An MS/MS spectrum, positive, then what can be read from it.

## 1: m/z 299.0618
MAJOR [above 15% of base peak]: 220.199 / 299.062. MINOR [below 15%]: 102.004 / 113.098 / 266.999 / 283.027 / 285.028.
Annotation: Best ion formula, uncertain: C12H16N2O3PS+. A better scan would help confirm this. tR 3.0 min.

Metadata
Organisms in the study include: Botrytis cinerea, Bacillus subtilis
Mass spectrometer: Q Exactive HF
Method: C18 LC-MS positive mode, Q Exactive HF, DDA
Data set: Botrytis-Bacillus - Interaction
Tags: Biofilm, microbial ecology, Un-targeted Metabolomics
